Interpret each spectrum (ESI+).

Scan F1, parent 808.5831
146.9807	999	C2H5NaO4P+
625.5164	594
808.5870	388	C44H84NNaO8P+ precursor
749.5107	378	C41H75NaO8P+ (C3H9N lost)
626.5189	325
603.5296	260
750.5155	224
184.0758	192
627.5214	167
226.9500	133
95.0857	85	C7H11+
164.9939	85
604.5406	82
465.2406	75
749.4055	59
200.9528	58
749.3680	57
135.0018	53
751.5064	49
605.5471	44
270.9762	42
750.4293	40
-> Ion formula C44H84NNaO8P+; adduct and structure open. Confidence 0.95. tR 11.2 min.

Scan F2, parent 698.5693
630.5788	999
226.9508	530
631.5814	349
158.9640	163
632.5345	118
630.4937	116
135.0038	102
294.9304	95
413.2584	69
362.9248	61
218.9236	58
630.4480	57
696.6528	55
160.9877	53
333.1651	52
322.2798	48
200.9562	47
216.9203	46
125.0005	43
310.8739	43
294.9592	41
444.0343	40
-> Likely inorganic or metal-containing ion. This scan alone may not settle the call. Confidence 0.76. tR 11.1 min.

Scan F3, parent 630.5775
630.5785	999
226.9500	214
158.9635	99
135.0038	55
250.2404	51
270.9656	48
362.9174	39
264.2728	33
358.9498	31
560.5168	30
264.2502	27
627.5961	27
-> Ion formula probably C39H77NNaO3+. This scan alone may not settle the call. tR 11.1 min.

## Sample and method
Source given for the study: animalia
Mass spectrometer: maXis
Preparation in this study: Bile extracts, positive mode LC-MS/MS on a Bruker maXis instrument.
Method: positive mode LC-MS/MS, maXis
Material: bile
Project: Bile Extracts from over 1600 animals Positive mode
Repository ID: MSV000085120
